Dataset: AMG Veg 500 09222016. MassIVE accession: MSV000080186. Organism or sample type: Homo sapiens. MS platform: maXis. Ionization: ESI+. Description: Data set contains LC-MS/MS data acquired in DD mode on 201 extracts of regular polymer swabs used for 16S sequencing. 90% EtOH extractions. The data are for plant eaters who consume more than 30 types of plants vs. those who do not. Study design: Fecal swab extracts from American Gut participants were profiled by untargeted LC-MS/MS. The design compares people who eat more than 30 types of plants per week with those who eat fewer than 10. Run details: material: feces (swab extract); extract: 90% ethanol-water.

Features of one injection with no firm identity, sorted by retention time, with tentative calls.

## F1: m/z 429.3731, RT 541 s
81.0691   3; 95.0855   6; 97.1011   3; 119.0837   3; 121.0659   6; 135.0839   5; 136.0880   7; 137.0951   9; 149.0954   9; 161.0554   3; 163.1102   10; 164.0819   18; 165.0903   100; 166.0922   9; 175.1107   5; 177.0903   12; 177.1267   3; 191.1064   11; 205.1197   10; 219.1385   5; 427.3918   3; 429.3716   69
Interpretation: C29H49O2+; most likely C29H48O2 as [M+H]+. No structure assigned.
Assigned peaks: 95.0855: C7H11+ | 137.0951: C9H13O+ | 149.0954: C10H13O+ | 163.1102: C11H15O+ | 164.0819: C10H12O2+• | 165.0903: C10H13O2+ | 175.1107: C12H15O+ | 177.0903: C11H13O2+ | 191.1064: C12H15O2+ | 429.3716: C29H49O2+ (precursor)
Ranked candidates for C29H48O2 [M+H]+: C=C(C)CCCC(C)CCCC(C)CCCC1(C)CCc2c(C)c(O)c(C)c(C)c2O1 30% | C=C(C)C(CCC(C)CCCC(C)C)CCC1(C)CCc2c(C)c(O)c(C)c(C)c2O1 3% | other 67%

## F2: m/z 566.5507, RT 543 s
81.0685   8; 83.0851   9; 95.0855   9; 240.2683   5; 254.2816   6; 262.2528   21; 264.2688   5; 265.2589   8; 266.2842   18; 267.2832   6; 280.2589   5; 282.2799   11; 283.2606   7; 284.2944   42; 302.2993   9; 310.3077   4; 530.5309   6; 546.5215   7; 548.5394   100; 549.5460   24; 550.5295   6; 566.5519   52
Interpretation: A weak lead: Cer 36:1;O2, C36H71NO3, [M+H]+.
Assigned peaks: 83.0851: C6H11+ | 95.0855: C7H11+ | 240.2683: C16H34N+ | 262.2528: C18H32N+ | 266.2842: C18H36N+ | 284.2944: C18H38NO+ | 548.5394: C36H70NO2+ | 566.5519: C36H72NO3+ (precursor)

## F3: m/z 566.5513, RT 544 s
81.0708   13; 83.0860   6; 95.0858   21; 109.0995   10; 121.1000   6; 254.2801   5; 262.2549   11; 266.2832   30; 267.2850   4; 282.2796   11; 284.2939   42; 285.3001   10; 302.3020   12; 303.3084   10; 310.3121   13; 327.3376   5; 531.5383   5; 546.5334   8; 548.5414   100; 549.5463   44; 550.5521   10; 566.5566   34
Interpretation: Tentative composition C36H72NO3+. A better scan would help confirm this.

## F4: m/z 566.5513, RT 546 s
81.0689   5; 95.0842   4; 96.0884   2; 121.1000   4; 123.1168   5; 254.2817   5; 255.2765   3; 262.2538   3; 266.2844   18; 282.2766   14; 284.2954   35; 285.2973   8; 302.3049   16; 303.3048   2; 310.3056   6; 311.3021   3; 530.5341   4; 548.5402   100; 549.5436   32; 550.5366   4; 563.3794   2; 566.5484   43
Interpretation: A weak lead: Cer 36:1;O2, C36H71NO3, [M+H]+.
Assigned peaks: 81.0689: C6H9+ | 123.1168: C9H15+ | 302.3049: C18H40NO2+ | 548.5402: C36H70NO2+ | 566.5484: C36H72NO3+ (precursor)

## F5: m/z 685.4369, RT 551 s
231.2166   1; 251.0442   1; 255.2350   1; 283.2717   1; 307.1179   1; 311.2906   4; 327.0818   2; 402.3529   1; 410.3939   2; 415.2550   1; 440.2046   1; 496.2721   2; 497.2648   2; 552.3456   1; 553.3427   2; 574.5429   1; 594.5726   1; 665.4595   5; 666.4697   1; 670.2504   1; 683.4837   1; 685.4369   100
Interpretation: Tentative composition C42H63NaO4P+. Another ion of the same compound would help confirm this.

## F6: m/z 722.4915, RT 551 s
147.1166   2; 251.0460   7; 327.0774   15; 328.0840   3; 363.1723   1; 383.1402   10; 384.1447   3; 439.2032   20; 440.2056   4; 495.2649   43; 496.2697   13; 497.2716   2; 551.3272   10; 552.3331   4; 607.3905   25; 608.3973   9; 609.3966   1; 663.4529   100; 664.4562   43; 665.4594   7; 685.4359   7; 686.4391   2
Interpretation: Tentative composition C44H69NO5P+.
Assigned peaks: 251.0460: C12H12O4P+ | 327.0774: C18H16O4P+ | 439.2032: C26H32O4P+ | 495.2649: C30H40O4P+ | 551.3272: C34H48O4P+ | 607.3905: C38H56O4P+ | 663.4529: C42H64O4P+

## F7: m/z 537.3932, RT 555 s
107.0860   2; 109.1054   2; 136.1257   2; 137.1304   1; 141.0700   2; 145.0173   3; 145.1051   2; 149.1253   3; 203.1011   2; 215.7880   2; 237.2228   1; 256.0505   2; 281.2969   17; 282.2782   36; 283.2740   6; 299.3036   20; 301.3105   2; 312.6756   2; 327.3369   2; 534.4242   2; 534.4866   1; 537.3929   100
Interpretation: Tentative composition C35H53O4+. A better scan would help confirm this.

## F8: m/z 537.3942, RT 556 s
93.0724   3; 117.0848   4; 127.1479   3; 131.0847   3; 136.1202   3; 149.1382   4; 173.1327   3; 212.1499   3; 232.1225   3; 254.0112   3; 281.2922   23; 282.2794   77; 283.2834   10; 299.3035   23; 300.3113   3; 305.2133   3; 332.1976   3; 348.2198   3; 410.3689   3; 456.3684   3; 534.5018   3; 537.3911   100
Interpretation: Tentative composition C35H53O4+. A better scan would help confirm this. Much of the strong signal is not assigned to this ion.

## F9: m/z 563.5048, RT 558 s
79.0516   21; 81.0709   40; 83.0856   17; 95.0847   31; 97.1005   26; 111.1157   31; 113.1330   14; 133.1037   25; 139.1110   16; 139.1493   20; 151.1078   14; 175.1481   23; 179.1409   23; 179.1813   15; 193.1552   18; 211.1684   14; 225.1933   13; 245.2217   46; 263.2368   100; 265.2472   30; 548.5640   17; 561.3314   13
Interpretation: Tentative composition C36H67O4+. A better scan would help confirm this.

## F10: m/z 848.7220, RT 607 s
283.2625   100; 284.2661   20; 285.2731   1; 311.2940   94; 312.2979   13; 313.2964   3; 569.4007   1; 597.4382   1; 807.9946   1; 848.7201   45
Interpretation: Tentatively CCCCCCCCCCCCCCCCCC(=O)OCCOCCOCCOCCOCCOCCOCCOC(=O)CCCCCCCCCCCCCCC or a related isomer (C48H94O10, [M+NH4]+). Likely class: Glycerolipids.
Assigned peaks: 283.2625: C18H35O2+ | 311.2940: C20H39O2+ | 848.7201: C48H98NO10+ (precursor)
Ranked candidates for C48H94O10 [M+NH4]+: CCCCCCCCCCCCCCCCCC(=O)OCCOCCOCCOCCOCCOCCOCCOC(=O)CCCCCCCCCCCCCCC 44% | other 56%

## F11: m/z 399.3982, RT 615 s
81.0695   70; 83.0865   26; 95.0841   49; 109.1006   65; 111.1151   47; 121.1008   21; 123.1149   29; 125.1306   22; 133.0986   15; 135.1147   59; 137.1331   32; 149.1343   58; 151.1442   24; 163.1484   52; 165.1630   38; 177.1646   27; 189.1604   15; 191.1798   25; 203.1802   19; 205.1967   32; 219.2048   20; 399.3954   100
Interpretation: Fragments with one fitting formula: 165.1630 C12H21+, 121.1008 C9H13+, 109.1006 C8H13+, 81.0695 C6H9+.

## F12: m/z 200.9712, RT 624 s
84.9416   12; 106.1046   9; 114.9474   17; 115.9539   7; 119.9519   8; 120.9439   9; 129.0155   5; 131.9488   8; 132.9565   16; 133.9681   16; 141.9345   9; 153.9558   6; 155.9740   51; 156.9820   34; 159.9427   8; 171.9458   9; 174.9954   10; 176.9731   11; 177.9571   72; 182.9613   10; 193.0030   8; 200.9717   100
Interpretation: Reads as inorganic or metal-containing ion.

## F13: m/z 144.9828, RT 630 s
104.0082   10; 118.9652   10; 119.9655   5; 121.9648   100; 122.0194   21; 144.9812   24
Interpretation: Tentative composition C5H2N2NaS+. Much of the strong signal is not assigned to this ion.

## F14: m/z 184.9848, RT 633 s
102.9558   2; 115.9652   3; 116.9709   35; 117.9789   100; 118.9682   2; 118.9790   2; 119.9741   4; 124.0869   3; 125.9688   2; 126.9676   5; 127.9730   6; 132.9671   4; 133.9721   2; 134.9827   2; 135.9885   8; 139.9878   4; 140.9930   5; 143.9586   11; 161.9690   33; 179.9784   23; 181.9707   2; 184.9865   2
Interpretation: Reads as inorganic or metal-containing ion.

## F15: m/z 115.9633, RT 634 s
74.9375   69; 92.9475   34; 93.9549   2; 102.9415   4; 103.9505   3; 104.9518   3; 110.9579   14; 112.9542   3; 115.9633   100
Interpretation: Reads as inorganic or metal-containing ion.

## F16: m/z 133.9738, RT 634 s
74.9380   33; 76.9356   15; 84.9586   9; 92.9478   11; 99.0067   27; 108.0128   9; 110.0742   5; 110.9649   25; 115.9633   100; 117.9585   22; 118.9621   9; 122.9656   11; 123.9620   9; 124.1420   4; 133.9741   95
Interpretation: Reads as inorganic or metal-containing ion.

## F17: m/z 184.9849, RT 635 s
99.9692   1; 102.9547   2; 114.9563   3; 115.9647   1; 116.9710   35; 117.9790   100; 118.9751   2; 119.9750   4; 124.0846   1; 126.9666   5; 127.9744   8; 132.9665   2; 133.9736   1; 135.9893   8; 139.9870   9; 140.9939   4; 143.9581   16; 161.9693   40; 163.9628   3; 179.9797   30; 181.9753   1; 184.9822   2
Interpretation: Reads as inorganic or metal-containing ion.

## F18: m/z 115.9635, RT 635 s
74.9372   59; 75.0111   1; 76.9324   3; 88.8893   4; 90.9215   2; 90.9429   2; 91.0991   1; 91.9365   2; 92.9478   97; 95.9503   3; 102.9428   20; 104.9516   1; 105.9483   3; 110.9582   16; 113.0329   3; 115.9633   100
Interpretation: Reads as inorganic or metal-containing ion.

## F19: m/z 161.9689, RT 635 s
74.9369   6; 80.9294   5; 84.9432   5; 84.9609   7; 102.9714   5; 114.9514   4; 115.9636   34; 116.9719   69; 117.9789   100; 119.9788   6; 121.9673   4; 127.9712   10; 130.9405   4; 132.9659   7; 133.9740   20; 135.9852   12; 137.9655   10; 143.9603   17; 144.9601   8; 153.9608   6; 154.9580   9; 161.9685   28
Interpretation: Reads as inorganic or metal-containing ion.

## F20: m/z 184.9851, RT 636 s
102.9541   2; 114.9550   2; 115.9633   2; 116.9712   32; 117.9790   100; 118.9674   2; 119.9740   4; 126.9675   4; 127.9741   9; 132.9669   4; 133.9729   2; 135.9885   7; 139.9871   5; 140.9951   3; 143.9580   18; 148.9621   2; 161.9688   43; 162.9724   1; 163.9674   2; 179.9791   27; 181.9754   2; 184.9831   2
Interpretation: Reads as inorganic or metal-containing ion.

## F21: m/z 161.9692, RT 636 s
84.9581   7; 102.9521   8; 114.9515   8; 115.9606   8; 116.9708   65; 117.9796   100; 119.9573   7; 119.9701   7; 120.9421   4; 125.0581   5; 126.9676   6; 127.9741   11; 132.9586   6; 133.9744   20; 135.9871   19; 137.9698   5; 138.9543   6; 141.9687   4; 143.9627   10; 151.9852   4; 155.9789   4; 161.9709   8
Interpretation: Reads as inorganic or metal-containing ion.

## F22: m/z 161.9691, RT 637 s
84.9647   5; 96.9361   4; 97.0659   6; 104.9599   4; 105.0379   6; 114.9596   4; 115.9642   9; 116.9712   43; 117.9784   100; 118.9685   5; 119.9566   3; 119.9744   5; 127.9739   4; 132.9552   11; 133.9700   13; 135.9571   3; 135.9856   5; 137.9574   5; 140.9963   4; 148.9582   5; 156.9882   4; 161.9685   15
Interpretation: Reads as inorganic or metal-containing ion.
